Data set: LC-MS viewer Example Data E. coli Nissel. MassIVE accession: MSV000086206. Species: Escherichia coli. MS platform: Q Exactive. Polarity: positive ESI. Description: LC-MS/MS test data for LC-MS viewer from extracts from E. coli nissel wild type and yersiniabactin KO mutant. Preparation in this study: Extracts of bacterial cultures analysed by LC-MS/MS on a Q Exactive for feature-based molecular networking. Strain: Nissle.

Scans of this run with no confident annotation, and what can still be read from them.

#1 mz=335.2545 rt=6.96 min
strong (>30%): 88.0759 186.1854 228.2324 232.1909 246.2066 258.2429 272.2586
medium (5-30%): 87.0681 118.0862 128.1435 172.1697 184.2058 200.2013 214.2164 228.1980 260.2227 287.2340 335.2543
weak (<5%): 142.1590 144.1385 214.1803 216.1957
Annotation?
Small ions: 172.1697 C10H22NO+, 118.0862 C5H12NO2+, 88.0759 C4H10NO+. Candidate ion formulas, none certain: C16H35N2O5+ (97% of fragment height).

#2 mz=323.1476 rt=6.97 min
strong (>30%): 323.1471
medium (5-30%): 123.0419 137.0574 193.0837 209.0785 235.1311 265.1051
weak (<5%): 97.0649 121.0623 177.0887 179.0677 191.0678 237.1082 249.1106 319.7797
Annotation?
Neutral losses: C6H10O4 to 177.0887. Peaks explained: 265.1051 C12H18NaO5+, 235.1311 C12H20NaO3+, 209.0785 C9H14NaO4+, 193.0837 C9H14NaO3+, 137.0574 C6H10NaO2+, 123.0419 C5H8NaO2+. C15H24NaO6+; most likely C15H24O6 as [M+Na]+. No structure assigned. (p = 0.87)

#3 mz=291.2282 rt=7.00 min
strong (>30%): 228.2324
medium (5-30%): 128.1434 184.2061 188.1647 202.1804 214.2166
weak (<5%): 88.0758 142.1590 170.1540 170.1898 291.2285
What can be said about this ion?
Best ion formula, uncertain: C14H31N2O4+. This scan alone may not settle the call.

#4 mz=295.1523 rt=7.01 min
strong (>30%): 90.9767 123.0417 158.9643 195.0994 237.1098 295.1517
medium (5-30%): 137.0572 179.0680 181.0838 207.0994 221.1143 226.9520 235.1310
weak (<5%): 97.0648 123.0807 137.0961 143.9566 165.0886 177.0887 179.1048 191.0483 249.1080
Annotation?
Peaks explained: 237.1098 C11H18NaO4+, 195.0994 C9H16NaO3+, 123.0417 C5H8NaO2+. Best ion formula, uncertain: C14H24NaO5+. (p = 0.58)

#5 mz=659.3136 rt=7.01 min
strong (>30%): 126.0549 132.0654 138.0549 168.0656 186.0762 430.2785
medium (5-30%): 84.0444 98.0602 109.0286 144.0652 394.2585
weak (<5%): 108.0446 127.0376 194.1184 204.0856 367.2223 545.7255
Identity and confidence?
Small ions: 168.0656 C8H10NO3+, 138.0549 C7H8NO2+, 126.0549 C6H8NO2+.

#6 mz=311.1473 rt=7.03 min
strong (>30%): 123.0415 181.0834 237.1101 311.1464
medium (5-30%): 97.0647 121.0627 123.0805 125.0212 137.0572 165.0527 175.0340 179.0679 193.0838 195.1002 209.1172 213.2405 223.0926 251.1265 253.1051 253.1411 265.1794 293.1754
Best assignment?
Fragments: 237.1101 C11H18NaO4+, 123.0415 C5H8NaO2+. C14H24NaO6+; most likely C14H24O6 as [M+Na]+. No structure assigned. (p = 0.85)

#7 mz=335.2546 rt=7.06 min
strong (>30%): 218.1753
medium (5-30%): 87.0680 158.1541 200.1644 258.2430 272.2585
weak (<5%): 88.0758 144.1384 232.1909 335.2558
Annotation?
Main product ions: 258.2430 C15H32NO2+, 218.1753 C11H24NO3+, 200.1644 C11H22NO2+, 158.1541 C9H20NO+, 88.0758 C4H10NO+. Best ion formula, uncertain: C16H35N2O5+. (p = 0.64)

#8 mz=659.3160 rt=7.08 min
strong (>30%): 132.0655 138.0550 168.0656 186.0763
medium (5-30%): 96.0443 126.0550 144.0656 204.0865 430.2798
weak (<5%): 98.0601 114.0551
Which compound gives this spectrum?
Small ions: 168.0656 C8H10NO3+, 138.0550 C7H8NO2+, 132.0655 C5H10NO3+.

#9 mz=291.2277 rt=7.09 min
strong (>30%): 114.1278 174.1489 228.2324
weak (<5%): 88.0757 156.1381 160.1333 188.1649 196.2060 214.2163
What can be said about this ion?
Fragment formulas: 214.2163 C13H28NO+, 174.1489 C9H20NO2+, 114.1278 C7H16N+, 88.0757 C4H10NO+. Best ion formula, uncertain: C14H31N2O4+. (p = 0.58)

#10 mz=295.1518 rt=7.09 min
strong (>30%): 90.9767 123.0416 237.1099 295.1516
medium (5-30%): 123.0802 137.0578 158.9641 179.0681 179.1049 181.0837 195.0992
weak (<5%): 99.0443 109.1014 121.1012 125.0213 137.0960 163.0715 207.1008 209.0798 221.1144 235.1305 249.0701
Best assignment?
Fragments: 237.1099 C11H18NaO4+, 195.0992 C9H16NaO3+, 179.0681 C8H12NaO3+, 123.0416 C5H8NaO2+. Best ion formula, uncertain: C14H24NaO5+. (p = 0.58)

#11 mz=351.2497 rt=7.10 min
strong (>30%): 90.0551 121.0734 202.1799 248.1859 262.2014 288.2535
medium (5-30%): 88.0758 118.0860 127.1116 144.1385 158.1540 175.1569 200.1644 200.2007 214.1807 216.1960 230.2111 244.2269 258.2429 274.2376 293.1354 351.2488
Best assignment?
Assigned ions: 262.2014 C13H28NO4+, 248.1859 C12H26NO4+. Best ion formula, uncertain: C16H35N2O6+. (p = 0.73)

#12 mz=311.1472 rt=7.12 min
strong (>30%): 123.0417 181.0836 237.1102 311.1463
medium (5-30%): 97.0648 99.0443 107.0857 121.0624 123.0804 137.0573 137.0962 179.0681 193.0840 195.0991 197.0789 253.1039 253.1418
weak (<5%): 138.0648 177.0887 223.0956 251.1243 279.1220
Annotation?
Fragments: 237.1102 C11H18NaO4+, 193.0840 C9H14NaO3+, 181.0836 C8H14NaO3+, 179.0681 C8H12NaO3+, 137.0573 C6H10NaO2+, 123.0417 C5H8NaO2+. C14H24NaO6+; most likely C14H24O6 as [M+Na]+. No structure assigned. (p = 0.85)

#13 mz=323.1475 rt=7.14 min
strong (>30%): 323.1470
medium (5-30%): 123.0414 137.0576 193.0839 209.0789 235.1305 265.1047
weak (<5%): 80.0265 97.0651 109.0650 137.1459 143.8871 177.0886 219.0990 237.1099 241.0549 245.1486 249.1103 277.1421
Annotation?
Neutral losses: CH2O2 to 277.1421, C6H10O4 to 177.0886. Assigned ions: 265.1047 C12H18NaO5+, 235.1305 C12H20NaO3+, 193.0839 C9H14NaO3+. C15H24NaO6+; most likely C15H24O6 as [M+Na]+. No structure assigned. (p = 0.86)

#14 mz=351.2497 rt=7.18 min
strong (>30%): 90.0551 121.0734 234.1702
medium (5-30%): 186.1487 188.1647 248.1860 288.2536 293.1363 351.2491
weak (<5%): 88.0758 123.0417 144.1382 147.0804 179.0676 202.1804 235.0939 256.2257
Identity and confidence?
Best ion formula, uncertain: C16H35N2O6+. This scan alone may not settle the call. (p = 0.69)

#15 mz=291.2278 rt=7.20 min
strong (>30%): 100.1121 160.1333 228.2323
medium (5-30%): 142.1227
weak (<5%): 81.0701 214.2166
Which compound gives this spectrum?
Best ion formula, uncertain: C14H31N2O4+. This scan alone may not settle the call. (p = 0.77)

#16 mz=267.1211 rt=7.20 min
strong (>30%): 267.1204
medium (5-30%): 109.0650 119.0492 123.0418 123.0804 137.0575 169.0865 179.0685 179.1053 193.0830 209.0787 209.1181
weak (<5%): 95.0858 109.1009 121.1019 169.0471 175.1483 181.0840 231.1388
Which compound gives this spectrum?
Peaks explained: 209.0787 C9H14NaO4+, 193.0830 C9H14NaO3+. C12H20NaO5+; most likely C12H20O5 as [M+Na]+. No structure assigned. (p = 0.84)

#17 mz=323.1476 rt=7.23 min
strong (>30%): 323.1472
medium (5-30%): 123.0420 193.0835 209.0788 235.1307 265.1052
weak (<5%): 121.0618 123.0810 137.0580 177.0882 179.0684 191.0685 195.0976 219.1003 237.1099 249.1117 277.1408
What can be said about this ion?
Assigned ions: 265.1052 C12H18NaO5+, 235.1307 C12H20NaO3+. C15H24NaO6+; most likely C15H24O6 as [M+Na]+. No structure assigned. (p = 0.88)

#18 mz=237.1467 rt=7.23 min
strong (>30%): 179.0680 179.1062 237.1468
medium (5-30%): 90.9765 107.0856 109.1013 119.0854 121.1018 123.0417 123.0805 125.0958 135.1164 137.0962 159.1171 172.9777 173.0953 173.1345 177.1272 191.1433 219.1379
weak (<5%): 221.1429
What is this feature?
C12H22NaO3+; most likely C12H22O3 as [M+Na]+. No structure assigned. Another ion of the same compound would help confirm this. (p = 0.87)

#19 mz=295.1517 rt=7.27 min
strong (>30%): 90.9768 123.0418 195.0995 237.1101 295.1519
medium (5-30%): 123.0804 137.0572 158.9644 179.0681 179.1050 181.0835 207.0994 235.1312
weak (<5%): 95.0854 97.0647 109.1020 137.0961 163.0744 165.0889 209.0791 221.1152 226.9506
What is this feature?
Assigned ions: 237.1101 C11H18NaO4+, 195.0995 C9H16NaO3+, 179.0681 C8H12NaO3+, 123.0418 C5H8NaO2+. Best ion formula, uncertain: C14H24NaO5+. (p = 0.58)

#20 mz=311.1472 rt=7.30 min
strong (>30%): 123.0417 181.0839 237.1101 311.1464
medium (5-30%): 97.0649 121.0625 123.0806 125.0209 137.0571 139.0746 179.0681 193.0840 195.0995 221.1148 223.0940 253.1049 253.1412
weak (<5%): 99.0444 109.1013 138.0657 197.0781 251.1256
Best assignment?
Peaks explained: 237.1101 C11H18NaO4+, 181.0839 C8H14NaO3+, 137.0571 C6H10NaO2+, 123.0417 C5H8NaO2+. C14H24NaO6+; most likely C14H24O6 as [M+Na]+. No structure assigned. (p = 0.86)

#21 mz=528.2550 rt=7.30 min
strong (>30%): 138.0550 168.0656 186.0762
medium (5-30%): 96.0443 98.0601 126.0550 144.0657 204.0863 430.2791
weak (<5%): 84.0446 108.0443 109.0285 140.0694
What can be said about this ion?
Best ion formula, uncertain: C22H43NO11P+. Another ion of the same compound would help confirm this. (p = 0.60)

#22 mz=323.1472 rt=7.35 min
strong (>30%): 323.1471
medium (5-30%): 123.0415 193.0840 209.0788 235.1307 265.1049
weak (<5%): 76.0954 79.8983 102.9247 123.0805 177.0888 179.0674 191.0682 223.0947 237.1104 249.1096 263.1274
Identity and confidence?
Neutral losses: C6H10O4 to 177.0888. Main product ions: 265.1049 C12H18NaO5+, 235.1307 C12H20NaO3+, 123.0415 C5H8NaO2+. C15H24NaO6+; most likely C15H24O6 as [M+Na]+. No structure assigned. (p = 0.87)
